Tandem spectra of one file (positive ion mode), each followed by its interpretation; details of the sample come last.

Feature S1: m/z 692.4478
56.0501 1
60.0814 6 C3H10N+
71.0735 7
86.0969 41 C5H12N+
98.9845 10 H4O4P+
104.1073 2
124.9999 34 C2H6O4P+
184.0732 100 C5H15NO4P+
Call: Ion formula probably C35H67NO10P+. RT = 14.6 min

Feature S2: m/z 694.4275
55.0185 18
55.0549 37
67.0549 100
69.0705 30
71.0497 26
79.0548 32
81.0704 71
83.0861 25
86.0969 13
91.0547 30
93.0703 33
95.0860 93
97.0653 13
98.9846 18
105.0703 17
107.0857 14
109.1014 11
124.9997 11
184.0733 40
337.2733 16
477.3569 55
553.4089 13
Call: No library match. Ranked ion formulas (unconfirmed): C34H65NO11P+ 0.59. If C34H65NO11P+: peaks explained: 477.3569 C29H49O5+, 337.2733 C21H37O3+, 184.0733 C5H15NO4P+, 124.9997 C2H6O4P+, 109.1014 C8H13+, 107.0857 C8H11+, 105.0703 C8H9+, 98.9846 H4O4P+, 97.0653 C6H9O+, 95.0860 C7H11+, 93.0703 C7H9+, 91.0547 C7H7+, 86.0969 C5H12N+, 83.0861 C6H11+, 81.0704 C6H9+, 79.0548 C6H7+, 71.0497 C4H7O+, 69.0705 C5H9+, 67.0549 C5H7+, 55.0549 C4H7+, 55.0185 C3H3O+. RT = 14.7 min

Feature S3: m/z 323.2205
55.0548 31 C4H7+
67.0548 21 C5H7+
69.0704 16 C5H9+
75.0266 11
79.0548 27 C6H7+
81.0704 20 C6H9+
83.0861 11 C6H11+
91.0547 21 C7H7+
93.0371 15
93.0704 14 C7H9+
95.0496 10 C6H7O+
95.0860 6 C7H11+
97.1015 17 C7H13+
105.0702 11 C8H9+
107.0859 10 C8H11+
116.0530 7
119.0857 6 C9H11+
125.0964 16 C8H13O+
223.1331 9 C13H19O3+
273.1846 6 C18H25O2+ (CH6O2 lost)
291.1950 100
305.2107 10 C19H29O3+ (H2O lost)
Call: Composition C19H31O4+; not identified further. Estimated probability 1.00. RT = 14.8 min

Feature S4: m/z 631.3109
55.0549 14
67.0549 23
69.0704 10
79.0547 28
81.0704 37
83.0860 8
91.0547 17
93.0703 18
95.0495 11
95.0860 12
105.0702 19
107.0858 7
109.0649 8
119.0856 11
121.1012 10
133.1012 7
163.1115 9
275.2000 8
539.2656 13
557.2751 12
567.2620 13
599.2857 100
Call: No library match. Ranked ion formulas (unconfirmed): C34H47O11+ 0.61. The first would be C34H46O11 as [M+H]+. If C34H47O11+: peaks explained: 599.2857 C33H43O10+, 567.2620 C32H39O9+, 557.2751 C31H41O9+, 539.2656 C31H39O8+, 163.1115 C11H15O+, 133.1012 C10H13+, 121.1012 C9H13+, 119.0856 C9H11+, 109.0649 C7H9O+, 107.0858 C8H11+, 105.0702 C8H9+, 95.0860 C7H11+, 95.0495 C6H7O+, 93.0703 C7H9+, 91.0547 C7H7+, 83.0860 C6H11+, 81.0704 C6H9+, 79.0547 C6H7+, 69.0704 C5H9+, 67.0549 C5H7+, 55.0549 C4H7+. RT = 14.8 min

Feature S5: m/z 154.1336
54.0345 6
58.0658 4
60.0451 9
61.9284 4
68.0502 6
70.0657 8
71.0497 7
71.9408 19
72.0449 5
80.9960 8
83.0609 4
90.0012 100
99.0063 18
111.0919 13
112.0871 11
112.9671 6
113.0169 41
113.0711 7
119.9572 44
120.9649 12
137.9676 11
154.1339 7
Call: Ion formula probably C8H16N3+. Much of the strong signal is not assigned to this ion. RT = 14.9 min

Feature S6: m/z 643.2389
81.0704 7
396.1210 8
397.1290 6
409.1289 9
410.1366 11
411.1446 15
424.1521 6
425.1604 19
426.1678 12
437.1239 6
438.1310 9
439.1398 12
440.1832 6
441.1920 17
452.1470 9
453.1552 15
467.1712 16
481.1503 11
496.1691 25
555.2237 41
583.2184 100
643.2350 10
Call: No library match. Ranked ion formulas (unconfirmed): C33H39O13+ 0.32. Low-mass fragments fit 81.0704 C6H9+. RT = 14.9 min

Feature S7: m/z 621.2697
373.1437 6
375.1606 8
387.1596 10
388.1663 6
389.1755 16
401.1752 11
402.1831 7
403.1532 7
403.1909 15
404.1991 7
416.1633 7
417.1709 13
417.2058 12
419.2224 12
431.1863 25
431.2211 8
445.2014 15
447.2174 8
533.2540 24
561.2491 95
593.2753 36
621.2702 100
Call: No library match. Ranked ion formulas (unconfirmed): C35H41O10+ 0.15. RT = 14.9 min

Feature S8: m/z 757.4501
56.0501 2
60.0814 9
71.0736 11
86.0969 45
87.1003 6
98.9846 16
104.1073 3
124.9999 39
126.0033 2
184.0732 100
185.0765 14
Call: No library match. No confident formula. Low-mass fragments fit 86.0969 C5H12N+, 60.0814 C3H10N+. RT = 15.2 min

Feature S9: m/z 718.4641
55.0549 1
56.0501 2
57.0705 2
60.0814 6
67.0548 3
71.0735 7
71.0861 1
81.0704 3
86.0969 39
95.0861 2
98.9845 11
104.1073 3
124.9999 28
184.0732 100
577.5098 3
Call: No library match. Ranked ion formulas (unconfirmed): C37H69NO10P+ 0.71. The first would be C37H68NO10P as [M+H]+. If C37H69NO10P+: main product ions: 184.0732 C5H15NO4P+, 124.9999 C2H6O4P+, 98.9845 H4O4P+, 86.0969 C5H12N+, 60.0814 C3H10N+. RT = 15.2 min

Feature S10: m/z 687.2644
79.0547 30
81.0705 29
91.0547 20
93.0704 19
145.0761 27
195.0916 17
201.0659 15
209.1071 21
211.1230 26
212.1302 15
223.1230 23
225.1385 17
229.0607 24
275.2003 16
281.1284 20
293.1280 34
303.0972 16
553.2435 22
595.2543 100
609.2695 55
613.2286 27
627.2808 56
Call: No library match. Ranked ion formulas (unconfirmed): C36H39N4O10+ 0.09. Low-mass fragments fit 145.0761 C9H9N2+, 93.0704 C7H9+, 91.0547 C7H7+, 81.0705 C6H9+, 79.0547 C6H7+. Commonly read as 91.0547 (benzyl or tropylium), though other structures fit. RT = 15.3 min

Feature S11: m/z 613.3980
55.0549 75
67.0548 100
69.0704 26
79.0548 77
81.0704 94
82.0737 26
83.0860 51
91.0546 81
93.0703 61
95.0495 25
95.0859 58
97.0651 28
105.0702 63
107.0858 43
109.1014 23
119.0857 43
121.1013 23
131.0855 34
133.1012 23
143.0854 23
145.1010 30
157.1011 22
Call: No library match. Ranked ion formulas (unconfirmed): C39H53N2O4+ 0.27. Low-mass fragments fit 157.1011 C12H13+, 145.1010 C11H13+, 143.0854 C11H11+, 133.1012 C10H13+, 131.0855 C10H11+, 121.1013 C9H13+, 119.0857 C9H11+, 109.1014 C8H13+, 107.0858 C8H11+, 105.0702 C8H9+, 97.0651 C6H9O+, 95.0859 C7H11+, 95.0495 C6H7O+, 93.0703 C7H9+, 91.0546 C7H7+, 83.0860 C6H11+, 81.0704 C6H9+, 79.0548 C6H7+, 69.0704 C5H9+, 67.0548 C5H7+, 55.0549 C4H7+. Commonly read as 91.0546 (benzyl or tropylium), though other structures fit. RT = 15.7 min

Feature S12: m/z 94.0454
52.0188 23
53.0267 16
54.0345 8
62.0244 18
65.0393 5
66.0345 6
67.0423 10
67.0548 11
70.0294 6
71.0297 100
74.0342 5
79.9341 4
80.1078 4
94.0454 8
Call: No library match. No confident formula. RT = 15.7 min

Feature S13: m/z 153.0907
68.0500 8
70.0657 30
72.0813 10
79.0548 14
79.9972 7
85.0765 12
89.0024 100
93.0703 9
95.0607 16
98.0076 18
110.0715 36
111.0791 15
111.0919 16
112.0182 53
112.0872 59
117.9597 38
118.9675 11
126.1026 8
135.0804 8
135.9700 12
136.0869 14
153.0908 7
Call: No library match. No confident formula. Low-mass fragments fit 136.0869 C7H10N3+, 112.0872 C5H10N3+, 111.0919 C6H11N2+, 110.0715 C5H8N3+, 95.0607 C5H7N2+, 93.0703 C7H9+, 85.0765 C4H9N2+, 79.0548 C6H7+, 72.0813 C4H10N+. Commonly read as 110.0715 (histidine immonium), though other structures fit. RT = 15.8 min

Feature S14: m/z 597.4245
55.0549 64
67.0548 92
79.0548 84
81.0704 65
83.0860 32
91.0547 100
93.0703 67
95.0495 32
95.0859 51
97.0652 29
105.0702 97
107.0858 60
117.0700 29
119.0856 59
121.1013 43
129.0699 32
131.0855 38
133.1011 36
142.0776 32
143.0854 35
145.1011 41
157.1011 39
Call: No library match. No confident formula. Low-mass fragments fit 157.1011 C12H13+, 145.1011 C11H13+, 143.0854 C11H11+, 133.1011 C10H13+, 131.0855 C10H11+, 129.0699 C10H9+, 121.1013 C9H13+, 119.0856 C9H11+, 117.0700 C9H9+, 107.0858 C8H11+, 105.0702 C8H9+, 97.0652 C6H9O+, 95.0859 C7H11+, 95.0495 C6H7O+, 93.0703 C7H9+, 91.0547 C7H7+, 83.0860 C6H11+, 81.0704 C6H9+, 79.0548 C6H7+, 67.0548 C5H7+, 55.0549 C4H7+. Commonly read as 91.0547 (benzyl or tropylium), though other structures fit. RT = 15.8 min

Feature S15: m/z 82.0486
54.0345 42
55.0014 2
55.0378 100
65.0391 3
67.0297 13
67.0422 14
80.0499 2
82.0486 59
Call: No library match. No confident formula. Neutral losses: HCN to 55.0378. RT = 18.5 min

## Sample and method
Organism or sample type: Arabidopsis thaliana
MS platform: Q Exactive
Extract: methanol-water (1:1)
Genotype: sulfotransferase 2a mutant
Time: 0 h after wounding
Treatment: wounding
Setting: ambient light
Material: leaves
Method: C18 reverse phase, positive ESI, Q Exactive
Title: Athaliana WT mutant 0-6h positive mode
MassIVE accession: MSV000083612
